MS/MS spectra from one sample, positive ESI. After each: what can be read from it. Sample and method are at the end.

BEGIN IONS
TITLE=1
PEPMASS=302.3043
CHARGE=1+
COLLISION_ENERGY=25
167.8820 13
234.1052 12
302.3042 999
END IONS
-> Tentative composition C18H40NO2+. This scan alone may not settle the call. Eluted at 20.2 min.

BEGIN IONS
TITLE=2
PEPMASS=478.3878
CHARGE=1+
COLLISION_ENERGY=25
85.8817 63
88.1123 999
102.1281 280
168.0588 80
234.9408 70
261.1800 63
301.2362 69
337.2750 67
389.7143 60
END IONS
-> Tentative composition C29H52NO4+. Likely class: Steroids and steroid derivatives. Eluted at 19.1 min.
Assigned peaks: 337.2750 C21H37O3+; 102.1281 C6H16N+; 88.1123 C5H14N+

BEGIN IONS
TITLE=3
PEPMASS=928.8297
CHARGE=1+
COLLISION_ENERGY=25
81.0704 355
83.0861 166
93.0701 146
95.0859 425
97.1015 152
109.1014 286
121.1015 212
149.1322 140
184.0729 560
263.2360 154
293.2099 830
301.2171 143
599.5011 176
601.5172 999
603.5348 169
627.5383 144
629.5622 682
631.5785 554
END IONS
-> Low-mass fragments fit 149.1322 C11H17+, 121.1015 C9H13+, 109.1014 C8H13+, 97.1015 C7H13+, 95.0859 C7H11+, 93.0701 C7H9+, 83.0861 C6H11+, 81.0704 C6H9+. Eluted at 21.0 min.

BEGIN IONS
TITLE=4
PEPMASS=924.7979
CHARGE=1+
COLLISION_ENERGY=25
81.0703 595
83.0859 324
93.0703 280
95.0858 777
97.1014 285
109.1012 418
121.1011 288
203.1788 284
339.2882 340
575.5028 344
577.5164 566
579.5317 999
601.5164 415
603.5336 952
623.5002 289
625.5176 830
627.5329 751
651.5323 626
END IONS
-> The ion is C59H106NO6+. Likely class: Glycerolipids. Eluted at 19.5 min.
Assigned peaks: 627.5329 C41H71O4+; 625.5176 C41H69O4+; 603.5336 C39H71O4+; 575.5028 C37H67O4+; 203.1788 C15H23+; 121.1011 C9H13+; 109.1012 C8H13+; 97.1014 C7H13+; 95.0858 C7H11+; 93.0703 C7H9+; 83.0859 C6H11+; 81.0703 C6H9+

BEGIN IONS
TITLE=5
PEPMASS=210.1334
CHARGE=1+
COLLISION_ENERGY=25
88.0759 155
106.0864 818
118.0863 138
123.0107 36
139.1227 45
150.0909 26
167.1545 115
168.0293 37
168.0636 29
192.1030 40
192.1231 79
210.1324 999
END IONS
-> [M+H]+ of C8H19NO5; best candidate, uncertain: bis-tris, OCCN(CCO)C(CO)(CO)CO. Likely class: Organonitrogen compounds. The spectrum may be mixed. Eluted at 20.6 min.
Assigned peaks: 210.1324 precursor; 192.1231 C8H18NO4+ loss of H2O; 118.0863 C5H12NO2+ loss of C3H8O3; 106.0864 C4H12NO2+; 88.0759 C4H10NO+
Possible structures for C8H19NO5 [M+H]+ (probability): bis-tris, OCCN(CCO)C(CO)(CO)CO (0.62); something else (0.38)

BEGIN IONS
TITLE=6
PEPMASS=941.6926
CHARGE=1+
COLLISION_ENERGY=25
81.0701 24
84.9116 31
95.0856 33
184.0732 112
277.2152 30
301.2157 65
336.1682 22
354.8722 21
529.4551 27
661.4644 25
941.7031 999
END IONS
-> Tentative composition C52H98N2O10P+. Eluted at 21.0 min.
Assigned peaks: 941.7031 precursor; 336.1682 C17H24N2O5+•; 301.2157 C20H29O2+; 184.0732 C5H15NO4P+; 95.0856 C7H11+; 81.0701 C6H9+

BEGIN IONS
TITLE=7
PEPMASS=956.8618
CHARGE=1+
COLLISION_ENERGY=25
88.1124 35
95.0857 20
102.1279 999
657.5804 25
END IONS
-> Tentative composition C61H114NO6+. Eluted at 19.4 min.

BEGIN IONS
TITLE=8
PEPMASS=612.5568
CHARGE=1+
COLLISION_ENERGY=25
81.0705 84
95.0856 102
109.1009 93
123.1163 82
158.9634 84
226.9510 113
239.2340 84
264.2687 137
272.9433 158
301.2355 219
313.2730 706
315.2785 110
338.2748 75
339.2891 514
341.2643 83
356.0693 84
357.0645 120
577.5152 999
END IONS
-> The ion is C37H74NO5+. Eluted at 20.7 min.

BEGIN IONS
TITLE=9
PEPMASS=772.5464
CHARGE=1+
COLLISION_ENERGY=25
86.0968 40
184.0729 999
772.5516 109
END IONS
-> Likely the lipid PC 34:3;O (C42H78NO9P, [M+H]+). Eluted at 21.0 min.
Assigned peaks: 772.5516 precursor; 184.0729 C5H15NO4P+

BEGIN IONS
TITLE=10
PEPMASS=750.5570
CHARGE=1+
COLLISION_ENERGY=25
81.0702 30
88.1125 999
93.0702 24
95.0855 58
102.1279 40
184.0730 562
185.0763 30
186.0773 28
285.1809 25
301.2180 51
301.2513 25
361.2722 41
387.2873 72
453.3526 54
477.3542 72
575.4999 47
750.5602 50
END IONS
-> Low-mass fragments fit 95.0855 C7H11+, 88.1125 C5H14N+. Eluted at 21.0 min.

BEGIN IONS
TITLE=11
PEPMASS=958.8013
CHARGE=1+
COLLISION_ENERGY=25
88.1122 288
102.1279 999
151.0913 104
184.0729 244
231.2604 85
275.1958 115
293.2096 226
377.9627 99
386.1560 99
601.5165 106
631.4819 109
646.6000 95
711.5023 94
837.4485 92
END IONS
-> Tentative composition C57H109NNaO8+. Another ion of the same compound would help confirm this. Eluted at 21.0 min.
Assigned peaks: 646.6000 C38H80NO6+; 631.4819 C36H66NNaO6+•; 601.5165 C37H70NaO4+; 293.2096 C16H30NaO3+; 102.1279 C6H16N+; 88.1122 C5H14N+

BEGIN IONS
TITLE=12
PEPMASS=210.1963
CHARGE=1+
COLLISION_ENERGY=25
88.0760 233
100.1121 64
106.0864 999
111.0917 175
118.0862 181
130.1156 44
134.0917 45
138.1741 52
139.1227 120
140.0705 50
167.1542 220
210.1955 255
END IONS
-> Tentative composition C12H24N3+. This spectrum alone may not be enough to confirm it. The spectrum may be mixed. Eluted at 20.8 min.

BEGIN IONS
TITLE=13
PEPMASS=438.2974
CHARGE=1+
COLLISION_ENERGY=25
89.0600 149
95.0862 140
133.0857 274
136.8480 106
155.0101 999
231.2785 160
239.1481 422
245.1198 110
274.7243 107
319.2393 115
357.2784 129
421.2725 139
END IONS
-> Mass differences fit NH3 to 421.2725. Low-mass fragments fit 95.0862 C7H11+, 89.0600 C4H9O2+. Eluted at 20.7 min.

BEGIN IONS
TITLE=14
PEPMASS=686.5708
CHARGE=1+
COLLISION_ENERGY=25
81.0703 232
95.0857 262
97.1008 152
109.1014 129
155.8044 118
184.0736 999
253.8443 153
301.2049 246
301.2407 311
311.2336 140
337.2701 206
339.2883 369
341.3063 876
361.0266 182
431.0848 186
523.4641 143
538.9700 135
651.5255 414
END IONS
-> Low-mass fragments fit 109.1014 C8H13+, 97.1008 C7H13+, 95.0857 C7H11+, 81.0703 C6H9+. Eluted at 21.0 min.

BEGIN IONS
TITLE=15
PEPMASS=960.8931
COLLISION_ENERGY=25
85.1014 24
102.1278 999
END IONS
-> Tentative composition C61H118NO6+. Eluted at 20.3 min.

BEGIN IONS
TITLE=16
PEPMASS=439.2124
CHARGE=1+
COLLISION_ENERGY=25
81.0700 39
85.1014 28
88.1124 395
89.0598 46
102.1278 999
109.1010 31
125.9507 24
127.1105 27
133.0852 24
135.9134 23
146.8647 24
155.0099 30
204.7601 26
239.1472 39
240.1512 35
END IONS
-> Low-mass fragments fit 102.1278 C6H16N+, 88.1124 C5H14N+. Eluted at 19.2 min.

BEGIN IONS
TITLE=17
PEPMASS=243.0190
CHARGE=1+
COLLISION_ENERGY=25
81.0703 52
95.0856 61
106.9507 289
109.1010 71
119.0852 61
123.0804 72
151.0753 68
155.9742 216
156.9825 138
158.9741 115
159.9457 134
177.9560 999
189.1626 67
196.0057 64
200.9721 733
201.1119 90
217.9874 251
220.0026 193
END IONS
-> Reads as inorganic or metal-containing ion. The spectrum may be mixed. Eluted at 20.7 min.

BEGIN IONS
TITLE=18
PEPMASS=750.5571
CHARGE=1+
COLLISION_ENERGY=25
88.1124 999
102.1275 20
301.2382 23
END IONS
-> Low-mass fragments fit 88.1124 C5H14N+. Candidate ion formulas, none certain: C47H77NO4P+ 0.19. Eluted at 19.0 min.

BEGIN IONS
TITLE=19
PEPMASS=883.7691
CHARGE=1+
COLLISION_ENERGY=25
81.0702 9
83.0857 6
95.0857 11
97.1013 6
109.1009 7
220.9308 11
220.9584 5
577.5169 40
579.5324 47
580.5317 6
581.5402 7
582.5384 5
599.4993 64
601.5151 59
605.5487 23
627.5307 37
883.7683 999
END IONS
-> Low-mass fragments fit 109.1009 C8H13+, 97.1013 C7H13+, 95.0857 C7H11+, 83.0857 C6H11+, 81.0702 C6H9+. Eluted at 20.4 min.

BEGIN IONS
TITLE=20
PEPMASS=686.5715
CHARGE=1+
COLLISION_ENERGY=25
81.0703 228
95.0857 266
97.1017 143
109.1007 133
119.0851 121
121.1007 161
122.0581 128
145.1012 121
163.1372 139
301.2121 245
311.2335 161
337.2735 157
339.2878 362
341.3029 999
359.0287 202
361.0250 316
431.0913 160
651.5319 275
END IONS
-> Tentative composition C43H76NO5+. Eluted at 19.1 min.

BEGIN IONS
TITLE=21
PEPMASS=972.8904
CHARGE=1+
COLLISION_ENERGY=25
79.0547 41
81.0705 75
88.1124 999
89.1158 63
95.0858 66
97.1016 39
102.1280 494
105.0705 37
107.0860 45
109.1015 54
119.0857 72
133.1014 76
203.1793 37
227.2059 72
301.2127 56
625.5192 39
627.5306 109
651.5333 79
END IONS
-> Tentative composition C60H119NNaO6+. Another ion of the same compound would help confirm this. Eluted at 19.6 min.
Assigned peaks: 133.1014 C10H13+; 119.0857 C9H11+; 109.1015 C8H13+; 107.0860 C8H11+; 102.1280 C6H16N+; 95.0858 C7H11+; 88.1124 C5H14N+; 81.0705 C6H9+; 79.0547 C6H7+

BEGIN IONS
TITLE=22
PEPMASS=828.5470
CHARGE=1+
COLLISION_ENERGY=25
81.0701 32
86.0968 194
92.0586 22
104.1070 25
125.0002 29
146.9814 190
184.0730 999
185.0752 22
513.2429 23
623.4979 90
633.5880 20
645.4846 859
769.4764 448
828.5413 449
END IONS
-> Tentative composition C46H80NNaO8P+. Likely class: Glycerophospholipids. Eluted at 21.0 min.
Assigned peaks: 769.4764 C43H71NaO8P+ loss of C3H9N; 146.9814 C2H5NaO4P+; 86.0968 C5H12N+

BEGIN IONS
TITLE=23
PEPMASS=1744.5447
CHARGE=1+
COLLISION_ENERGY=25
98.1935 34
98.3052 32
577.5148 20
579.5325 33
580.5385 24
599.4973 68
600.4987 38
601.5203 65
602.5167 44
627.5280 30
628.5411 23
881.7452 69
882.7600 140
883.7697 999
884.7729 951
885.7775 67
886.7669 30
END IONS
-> Tentative composition C110H208NaO12+. Another ion of the same compound would help confirm this. Much of the strong signal is not assigned to this ion. Eluted at 20.4 min.

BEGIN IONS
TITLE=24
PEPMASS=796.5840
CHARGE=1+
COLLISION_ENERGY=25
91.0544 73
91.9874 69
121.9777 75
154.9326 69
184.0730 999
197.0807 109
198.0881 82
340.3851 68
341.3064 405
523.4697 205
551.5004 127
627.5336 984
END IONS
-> Tentative composition C45H83NO8P+. Likely class: Glycerophospholipids. Eluted at 20.5 min.
Assigned peaks: 627.5336 C41H71O4+; 341.3064 C21H41O3+; 197.0807 C10H13O4+; 184.0730 C5H15NO4P+; 91.0544 C7H7+

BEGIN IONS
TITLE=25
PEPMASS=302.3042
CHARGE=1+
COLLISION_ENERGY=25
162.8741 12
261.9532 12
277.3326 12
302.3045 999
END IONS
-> Tentative composition C18H40NO2+. Eluted at 19.2 min.

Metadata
Source: Mus musculus
MS platform: Thermo Q Exactive Plus Orbitrap
Study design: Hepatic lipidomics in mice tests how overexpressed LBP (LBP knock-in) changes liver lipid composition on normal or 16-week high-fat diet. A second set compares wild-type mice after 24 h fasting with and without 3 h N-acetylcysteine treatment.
Method: positive mode, reversed phase C18
Treatment: 24 h fasting, no NAC
Genotype: wild type
Material: liver
This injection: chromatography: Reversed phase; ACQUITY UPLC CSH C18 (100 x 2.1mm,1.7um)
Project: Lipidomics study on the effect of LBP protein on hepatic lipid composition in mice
